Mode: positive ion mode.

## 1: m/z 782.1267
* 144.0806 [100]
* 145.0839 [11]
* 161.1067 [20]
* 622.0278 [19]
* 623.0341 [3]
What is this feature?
Small ions: 161.1067 C10H13N2+, 144.0806 C10H10N+. It comes off at 1.2 min.

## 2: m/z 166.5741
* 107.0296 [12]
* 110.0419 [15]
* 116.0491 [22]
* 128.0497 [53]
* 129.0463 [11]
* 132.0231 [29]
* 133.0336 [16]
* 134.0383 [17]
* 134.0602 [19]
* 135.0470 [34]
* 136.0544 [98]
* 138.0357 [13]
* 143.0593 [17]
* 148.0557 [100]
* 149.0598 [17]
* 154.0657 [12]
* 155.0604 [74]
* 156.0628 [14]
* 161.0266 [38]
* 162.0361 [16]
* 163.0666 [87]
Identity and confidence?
No confident match or formula. It comes off at 2.9 min.

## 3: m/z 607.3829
* 116.0808 [3]
* 169.1341 [30] C9H17N2O+
* 197.1293 [71] C10H17N2O2+
* 198.1307 [9]
* 213.1236 [87] C10H17N2O3+
* 214.1268 [7]
* 268.2016 [4]
* 296.1966 [100] C15H26N3O3+
* 297.1982 [22]
* 298.2037 [6]
* 312.1912 [6] C15H26N3O4+
* 367.2689 [16]
* 395.2644 [32] C20H35N4O4+
* 396.2695 [6]
* 493.3170 [4]
* 607.3817 [7] C30H51N6O7+ precursor
What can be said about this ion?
[M+H]+ of C30H50N6O7; a weak lead is CC(C)C(NC(=O)C1CCCN1)C(=O)NC(C(=O)NC(C(=O)N1CCCC1C(=O)N1CCCC1C(=O)O)C(C)C)C(C)C or something close to it. It comes off at 3.1 min.
Candidates for C30H50N6O7 [M+H]+, with the chance of each: CC(C)C(NC(=O)C1CCCN1)C(=O)NC(C(=O)NC(C(=O)N1CCCC1C(=O)N1CCCC1C(=O)O)C(C)C)C(C)C, p=64%; CC(C)C(N)C(=O)N1CCCC1C(=O)NC(C(=O)NC(C(=O)N1CCCC1C(=O)N1CCCC1C(=O)O)C(C)C)C(C)C (in silico), p=4%; something else, p=32%

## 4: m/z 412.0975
* 231.0552 [11]
* 314.1299 [44] C17H17FN3O2+ loss of H2O4S
* 315.1317 [9]
* 332.1406 [100] C17H19FN3O3+ from *N1CCN(c2cc3c(cc2F)c(=O)c(C(=O)O)cn3C2CC2)CC1
* 333.1440 [18]
Which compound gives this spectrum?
[M+H]+ of C17H18FN3O6S, probably sulfociprofloxacin, O=C(O)c1cn(C2CC2)c2cc(N3CCN(S(=O)(=O)O)CC3)c(F)cc2c1=O. Class: Quinolines and derivatives. It comes off at 3.4 min.
Candidates for C17H18FN3O6S [M+H]+, with the chance of each: sulfociprofloxacin, O=C(O)c1cn(C2CC2)c2cc(N3CCN(S(=O)(=O)O)CC3)c(F)cc2c1=O, p=77%; something else, p=23%

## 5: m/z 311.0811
* 92.0504 [9] C6H6N+ from *c1ccc(N)cc1
* 96.0438 [3]
* 108.0454 [27]
* 141.0518 [3]
* 154.0606 [6] C6H8N3O2+ from *Nc1cc(OC)nc(OC)n1
* 155.0697 [9] C8H11O3+
* 156.0117 [38] C6H6NO2S+ from *S(=O)(=O)c1ccc(N)cc1
* 156.0766 [100] C6H10N3O2+ from *Nc1cc(OC)nc(OC)n1
* 157.0134 [3]
* 157.0496 [3]
* 157.0757 [7] C10H9N2+
* 158.0081 [3]
* 173.0584 [7]
* 218.0222 [9] C6H8N3O4S+ from *S(=O)(=O)Nc1cc(OC)nc(OC)n1
* 230.0802 [4]
* 245.1032 [12] C12H13N4O2+ loss of H2O2S
* 311.0819 [19] C12H15N4O4S+ precursor
Which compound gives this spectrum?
[M+H]+ of C12H14N4O4S, probably Sulfadimethoxine, COc1cc(NS(=O)(=O)c2ccc(N)cc2)nc(OC)n1. Class: Benzene and substituted derivatives. It comes off at 3.8 min.
Candidates for C12H14N4O4S [M+H]+, with the chance of each: Sulfadimethoxine, COc1cc(NS(=O)(=O)c2ccc(N)cc2)nc(OC)n1, p=79%; sulphamoprine, COc1cc(OC)nc(NS(=O)(=O)c2ccc(N)cc2)n1, p=9%; Sulfadoxine, COc1ncnc(NS(=O)(=O)c2ccc(N)cc2)c1OC, p=5%; something else, p=7%

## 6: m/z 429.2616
* 335.2342 [4] C22H32NaO+ loss of C2H6O4
* 336.2385 [4]
* 353.2471 [13] C24H33O2+ loss of H5NaO3
* 354.2443 [4]
* 355.2600 [3] C22H36NaO2+ loss of C2H2O3
* 427.2151 [6]
* 427.2476 [6]
* 429.2617 [100] C24H38NaO5+ precursor
Which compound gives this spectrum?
[M+Na]+ of C24H38O5; a weak lead is 3-alpha-7-beta-12-keto, CC(CCC(=O)O)C1CCC2C3C(O)CC4CC(O)CCC4(C)C3CC(=O)C12C or something close to it. Class: Steroids and steroid derivatives. It comes off at 4.9 min.
Candidates for C24H38O5 [M+Na]+, with the chance of each: 3-alpha-7-beta-12-keto, CC(CCC(=O)O)C1CCC2C3C(O)CC4CC(O)CCC4(C)C3CC(=O)C12C, p=36%; 6alpha,7alpha-Dihydroxy-3-oxo-5beta-cholan-24-oic Acid, CC(CCC(=O)O)C1CCC2C3C(O)C(O)C4CC(=O)CCC4(C)C3CCC12C, p=12%; CC(CCC(=O)O)C1CCC2C3C(O)CC4CC(O)CCC4(C)C3C(=O)CC12C, p=6%; CC(CCC(=O)O)C1CCC2C3CC(O)C4CC(O)CCC4(C)C3CC(=O)C12C, p=5%; CC(CCC(=O)O)C1CC(=O)C2C3CCC4CC(O)CCC4(C)C3CC(O)C12C, p=4%; something else, p=37%

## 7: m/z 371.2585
* 105.0700 [8] C8H9+
* 119.0846 [12] C9H11+
* 131.0845 [8] C10H11+
* 133.1017 [8] C10H13+
* 145.1013 [22] C11H13+
* 147.1174 [14] C11H15+
* 157.1005 [10] C12H13+
* 159.1163 [18] C12H15+
* 171.1165 [10] C13H15+
* 173.1318 [8] C13H17+
* 183.1153 [9]
* 185.1319 [16] C14H17+
* 199.1476 [18] C15H19+
* 209.1320 [8] C16H17+
* 211.1490 [8] C16H19+
* 213.1640 [16] C16H21+
* 227.1431 [10] C16H19O+
* 227.1788 [14] C17H23+
* 239.1798 [14] C18H23+
* 245.1535 [15] C16H21O2+
* 247.1701 [9] C16H23O2+
* 254.2034 [20] C19H26+•
* 259.1693 [10] C17H23O2+
* 273.1859 [13] C18H25O2+ loss of C6H10O
* 353.2483 [17] C24H33O2+ loss of H2O
* 355.2633 [100]
* 356.2669 [21]
* 371.2592 [35] C24H35O3+ precursor
Which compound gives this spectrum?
Ion formula C24H35O3+; adduct and structure open. Class: Steroids and steroid derivatives. It comes off at 5.2 min.

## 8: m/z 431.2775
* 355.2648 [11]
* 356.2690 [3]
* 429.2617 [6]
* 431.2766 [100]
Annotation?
Ion formula C24H40NaO5+; adduct and structure open. It comes off at 5.2 min.

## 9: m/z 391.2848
* 107.0861 [12] C8H11+
* 109.1011 [13] C8H13+
* 119.0854 [10] C9H11+
* 121.1014 [13] C9H13+
* 133.1004 [25] C10H13+
* 145.1006 [25] C11H13+
* 147.1162 [29] C11H15+
* 149.0962 [10] C10H13O+
* 151.1113 [13] C10H15O+
* 157.0995 [12]
* 159.1176 [32] C12H15+
* 161.1323 [13] C12H17+
* 165.1261 [14]
* 173.1312 [22]
* 185.1317 [15] C14H17+
* 199.1486 [25] C15H19+
* 213.1635 [21] C16H21+
* 223.1464 [10]
* 227.1423 [12]
* 227.1783 [18] C17H23+
* 241.1575 [10]
* 247.1676 [12]
* 259.1686 [12] C17H23O2+
* 319.2428 [21] C24H31+ loss of H8O4
* 337.2519 [65] C24H33O+ loss of 3 H2O
* 338.2561 [14]
* 355.2628 [100] C24H35O2+ loss of 2 H2O
* 356.2659 [31]
What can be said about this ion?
Likely formula C24H38O4 ([M+H]+, ion C24H39O4+). Class: Steroids and steroid derivatives. It comes off at 5.6 min.
Candidates for C24H38O4 [M+H]+, with the chance of each: 3beta,6beta-Dihydroxychol-4-en-24-oic Acid, CC(CCC(=O)O)C1CCC2C3CC(O)C4=CC(O)CCC4(C)C3CCC12C, p=6%; 3beta,7beta-Dihydroxychol-5-en-24-oic Acid, CC(CCC(=O)O)C1CCC2C3C(O)C=C4CC(O)CCC4(C)C3CCC12C, p=6%; something else, p=88%

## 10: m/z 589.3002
* 180.1019 [23] C10H14NO2+
* 181.1039 [2]
* 299.1357 [8] C12H19N4O5+
* 301.1542 [100] C17H21N2O3+
* 302.1581 [21]
* 303.1690 [5] C17H23N2O3+
* 466.2346 [14] C26H32N3O5+
* 467.2349 [6]
* 558.0197 [2]
Best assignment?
Likely formula C33H40N4O6 ([M+H]+, ion C33H41N4O6+). Class: Tetrapyrroles and derivatives. It comes off at 6.7 min.
Candidates for C33H40N4O6 [M+H]+, with the chance of each: C=CC1=C(C)C(Cc2[nH]c(Cc3[nH]c(CC4NC(=O)C(C)=C4C=C)c(C)c3CCC(=O)O)c(CCC(=O)O)c2C)NC1=O, p=30%; C=CC1=C(C)C(Cc2[nH]c(Cc3[nH]c(CC4NC(=O)C(C=C)=C4C)c(C)c3CCC(=O)O)c(CCC(=O)O)c2C)NC1=O (in silico), p=3%; something else, p=67%

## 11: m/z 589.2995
* 122.0604 [2]
* 180.1019 [25] C10H14NO2+
* 273.1598 [3]
* 299.1389 [5] C17H19N2O3+
* 301.1547 [100] C17H21N2O3+
* 302.1587 [17]
* 303.1709 [9] C17H23N2O3+
* 466.2332 [18] C26H32N3O5+
* 467.2364 [5]
What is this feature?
Likely formula C33H40N4O6 ([M+H]+, ion C33H41N4O6+). It comes off at 6.7 min.
Candidates for C33H40N4O6 [M+H]+, with the chance of each: C=CC1=C(C)C(Cc2[nH]c(Cc3[nH]c(CC4NC(=O)C(C)=C4C=C)c(C)c3CCC(=O)O)c(CCC(=O)O)c2C)NC1=O, p=30%; C=CC1=C(C)C(Cc2[nH]c(Cc3[nH]c(CC4NC(=O)C(C=C)=C4C)c(C)c3CCC(=O)O)c(CCC(=O)O)c2C)NC1=O (in silico), p=3%; something else, p=67%

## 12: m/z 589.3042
* 124.0772 [3]
* 180.1023 [37] C10H14NO2+
* 181.1051 [6]
* 297.1211 [5]
* 299.1389 [100] C17H19N2O3+
* 300.1424 [18]
* 301.1517 [8]
* 303.1708 [10] C17H23N2O3+
* 464.2188 [22] C26H30N3O5+
* 465.2200 [6]
What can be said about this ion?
[M+H]+ of C33H40N4O6; a weak lead is C=CC1=C(C)C(Cc2[nH]c(Cc3[nH]c(C=C4NC(=O)C(C)=C4CC)c(C)c3CCC(=O)O)c(CCC(=O)O)c2C)NC1=O or something close to it. Class: Tetrapyrroles and derivatives. It comes off at 6.9 min.

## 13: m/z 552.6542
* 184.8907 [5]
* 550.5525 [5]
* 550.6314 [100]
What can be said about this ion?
Reads as inorganic or metal-containing ion. It comes off at 9.5 min.

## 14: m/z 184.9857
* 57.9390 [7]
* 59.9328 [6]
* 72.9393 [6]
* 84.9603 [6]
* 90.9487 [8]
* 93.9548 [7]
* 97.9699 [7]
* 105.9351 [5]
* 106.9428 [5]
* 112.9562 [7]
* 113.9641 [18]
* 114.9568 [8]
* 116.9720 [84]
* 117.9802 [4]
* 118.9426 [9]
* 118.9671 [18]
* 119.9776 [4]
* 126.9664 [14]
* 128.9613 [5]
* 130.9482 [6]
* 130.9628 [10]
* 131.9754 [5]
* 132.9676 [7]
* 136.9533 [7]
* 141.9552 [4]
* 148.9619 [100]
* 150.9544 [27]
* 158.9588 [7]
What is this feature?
Reads as inorganic or metal-containing ion. It comes off at 12.3 min.

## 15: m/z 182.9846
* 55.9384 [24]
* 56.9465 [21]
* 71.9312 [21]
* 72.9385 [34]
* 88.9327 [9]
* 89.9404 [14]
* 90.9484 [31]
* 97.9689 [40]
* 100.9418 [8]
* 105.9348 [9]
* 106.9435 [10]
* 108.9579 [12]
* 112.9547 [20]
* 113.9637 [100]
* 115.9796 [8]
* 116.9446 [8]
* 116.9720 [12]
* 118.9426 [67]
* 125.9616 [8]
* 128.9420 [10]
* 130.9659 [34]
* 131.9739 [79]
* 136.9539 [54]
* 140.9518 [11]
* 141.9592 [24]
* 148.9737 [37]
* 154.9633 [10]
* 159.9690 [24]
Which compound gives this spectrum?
Reads as inorganic or metal-containing ion. It comes off at 12.5 min.

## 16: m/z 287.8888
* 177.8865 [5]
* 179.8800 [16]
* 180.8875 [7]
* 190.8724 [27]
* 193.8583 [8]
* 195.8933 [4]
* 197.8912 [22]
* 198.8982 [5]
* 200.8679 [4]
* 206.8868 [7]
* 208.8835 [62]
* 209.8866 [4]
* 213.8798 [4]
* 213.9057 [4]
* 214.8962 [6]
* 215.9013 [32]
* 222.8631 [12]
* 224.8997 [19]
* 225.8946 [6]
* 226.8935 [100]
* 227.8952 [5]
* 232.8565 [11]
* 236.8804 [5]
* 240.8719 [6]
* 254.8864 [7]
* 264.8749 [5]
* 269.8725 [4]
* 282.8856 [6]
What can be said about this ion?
Reads as inorganic or metal-containing ion. It comes off at 12.5 min.

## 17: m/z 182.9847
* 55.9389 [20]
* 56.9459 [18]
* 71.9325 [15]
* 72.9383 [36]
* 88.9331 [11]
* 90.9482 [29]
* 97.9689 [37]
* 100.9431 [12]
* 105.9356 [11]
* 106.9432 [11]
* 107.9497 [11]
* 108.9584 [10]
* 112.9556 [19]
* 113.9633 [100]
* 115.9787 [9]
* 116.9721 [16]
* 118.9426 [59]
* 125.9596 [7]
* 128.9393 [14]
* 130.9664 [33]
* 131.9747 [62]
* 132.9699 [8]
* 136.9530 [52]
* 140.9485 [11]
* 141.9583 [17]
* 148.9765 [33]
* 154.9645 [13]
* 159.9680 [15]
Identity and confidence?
Reads as inorganic or metal-containing ion. It comes off at 12.5 min.

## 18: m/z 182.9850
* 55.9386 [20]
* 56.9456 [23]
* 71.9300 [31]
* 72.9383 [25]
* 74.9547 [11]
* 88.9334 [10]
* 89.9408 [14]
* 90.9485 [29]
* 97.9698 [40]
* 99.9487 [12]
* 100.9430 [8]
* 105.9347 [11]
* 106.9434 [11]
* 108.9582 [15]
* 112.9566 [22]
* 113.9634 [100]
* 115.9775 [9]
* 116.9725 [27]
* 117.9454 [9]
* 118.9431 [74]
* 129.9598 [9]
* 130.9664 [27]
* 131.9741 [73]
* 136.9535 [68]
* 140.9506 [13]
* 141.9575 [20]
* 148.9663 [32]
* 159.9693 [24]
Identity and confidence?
Reads as inorganic or metal-containing ion. It comes off at 12.5 min.

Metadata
Sample origin: Homo sapiens
Instrument: impact
Study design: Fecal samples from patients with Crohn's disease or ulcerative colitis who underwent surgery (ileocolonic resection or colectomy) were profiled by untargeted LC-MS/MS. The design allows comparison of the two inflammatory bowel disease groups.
Clinical group: ulcerative colitis
Treatment: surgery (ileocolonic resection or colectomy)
Material: feces
Study: SEED Grants - IBD Fecal
MassIVE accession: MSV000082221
